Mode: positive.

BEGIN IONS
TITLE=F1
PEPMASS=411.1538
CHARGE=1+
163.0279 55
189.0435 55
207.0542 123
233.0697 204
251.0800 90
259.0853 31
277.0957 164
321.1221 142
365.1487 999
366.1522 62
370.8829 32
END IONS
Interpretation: Mass differences fit CH2O2 to 365.1487. Formula candidates: C14H27N4O8S+ (86% of fragment height). Retention time: 2.1 min.

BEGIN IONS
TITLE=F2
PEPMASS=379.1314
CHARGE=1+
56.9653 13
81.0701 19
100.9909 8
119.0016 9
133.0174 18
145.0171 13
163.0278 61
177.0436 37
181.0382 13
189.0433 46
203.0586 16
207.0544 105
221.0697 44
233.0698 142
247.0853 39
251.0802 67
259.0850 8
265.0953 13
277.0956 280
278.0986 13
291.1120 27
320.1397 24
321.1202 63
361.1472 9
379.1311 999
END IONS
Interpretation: Reads as metal adduct ion. Estimated probability 0.52. Retention time: 2.1 min.

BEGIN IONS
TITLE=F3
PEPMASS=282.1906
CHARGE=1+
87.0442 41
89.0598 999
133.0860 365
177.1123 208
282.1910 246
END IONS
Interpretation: Likely 18-Crown-6, C1COCCOCCOCCOCCOCCO1 (C12H24O6, [M+NH4]+). Class: Organooxygen compounds. Estimated probability 0.79. Retention time: 2.2 min.
Peak formulas, by exact mass: 87.0442 C4H7O2+ (C8H21NO4 lost); 89.0598 C4H9O2+ (C8H19NO4 lost); 177.1123 C8H17O4+ (C4H11NO2 lost); 282.1910 C12H28NO6+ precursor
Structure candidates for C12H24O6 [M+NH4]+, most likely first: 18-Crown-6, C1COCCOCCOCCOCCOCCO1: 79%; not listed: 21%

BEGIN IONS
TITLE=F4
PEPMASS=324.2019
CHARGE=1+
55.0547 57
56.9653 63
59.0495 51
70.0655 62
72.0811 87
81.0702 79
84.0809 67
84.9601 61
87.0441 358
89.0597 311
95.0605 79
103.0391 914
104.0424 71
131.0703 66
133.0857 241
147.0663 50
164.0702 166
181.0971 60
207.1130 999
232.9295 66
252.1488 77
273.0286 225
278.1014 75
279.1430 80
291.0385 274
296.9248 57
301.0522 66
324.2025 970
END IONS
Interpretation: Tentative composition C14H30NO7+. This ion alone may not settle the call. Estimated probability 0.87. Retention time: 2.2 min.
Peak formulas, by exact mass: 55.0547 C4H7+; 59.0495 C3H7O+; 70.0655 C4H8N+; 72.0811 C4H10N+; 81.0702 C6H9+; 84.0809 C5H10N+; 87.0441 C4H7O2+; 89.0597 C4H9O2+; 103.0391 C4H7O3+; 131.0703 C6H11O3+ (C8H19NO4 lost); 164.0702 C9H10NO2+ (C5H20O5 lost); 279.1430 C12H23O7+ (C2H7N lost); 324.2025 C14H30NO7+ precursor

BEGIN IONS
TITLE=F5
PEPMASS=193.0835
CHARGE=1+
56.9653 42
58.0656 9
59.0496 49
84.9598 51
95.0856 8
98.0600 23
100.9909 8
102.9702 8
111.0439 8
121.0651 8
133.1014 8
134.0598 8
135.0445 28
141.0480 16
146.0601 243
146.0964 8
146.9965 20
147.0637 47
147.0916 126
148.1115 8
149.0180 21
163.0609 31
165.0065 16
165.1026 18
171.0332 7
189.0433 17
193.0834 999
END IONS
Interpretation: Composition C9H14NaO3+; not identified further. This ion alone may not settle the call. Retention time: 2.2 min.

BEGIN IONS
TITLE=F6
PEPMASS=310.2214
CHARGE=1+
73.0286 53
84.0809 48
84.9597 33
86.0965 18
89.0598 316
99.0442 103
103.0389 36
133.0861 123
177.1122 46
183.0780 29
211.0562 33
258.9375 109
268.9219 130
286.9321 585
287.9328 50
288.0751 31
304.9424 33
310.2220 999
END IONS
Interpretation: Low-mass fragments fit 103.0389 C4H7O3+, 99.0442 C5H7O2+, 89.0598 C4H9O2+, 84.0809 C5H10N+, 73.0286 C3H5O2+. Commonly read as 89.0598 (polyethylene glycol unit), though other structures fit. Retention time: 2.2 min.

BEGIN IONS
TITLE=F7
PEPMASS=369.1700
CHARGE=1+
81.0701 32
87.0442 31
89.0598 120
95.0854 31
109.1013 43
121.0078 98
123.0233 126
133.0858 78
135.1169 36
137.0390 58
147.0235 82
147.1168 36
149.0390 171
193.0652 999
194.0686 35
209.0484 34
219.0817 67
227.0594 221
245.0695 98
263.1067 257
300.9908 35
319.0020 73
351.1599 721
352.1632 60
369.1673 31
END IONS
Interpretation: Mass differences fit H2O to 351.1599. Low-mass fragments fit 89.0598 C4H9O2+. Retention time: 2.2 min.

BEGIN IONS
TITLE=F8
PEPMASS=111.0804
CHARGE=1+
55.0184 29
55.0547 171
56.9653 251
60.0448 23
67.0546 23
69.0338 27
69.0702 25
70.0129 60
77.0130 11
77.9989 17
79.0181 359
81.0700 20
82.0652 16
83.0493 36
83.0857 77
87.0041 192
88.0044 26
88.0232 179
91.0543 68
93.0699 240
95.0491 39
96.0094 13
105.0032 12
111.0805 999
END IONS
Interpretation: Ion C7H11O+, likely [M+H]+ of C7H10O; structure open. Retention time: 2.2 min.

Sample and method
Source: Homo sapiens
MS platform: Q Exactive
Study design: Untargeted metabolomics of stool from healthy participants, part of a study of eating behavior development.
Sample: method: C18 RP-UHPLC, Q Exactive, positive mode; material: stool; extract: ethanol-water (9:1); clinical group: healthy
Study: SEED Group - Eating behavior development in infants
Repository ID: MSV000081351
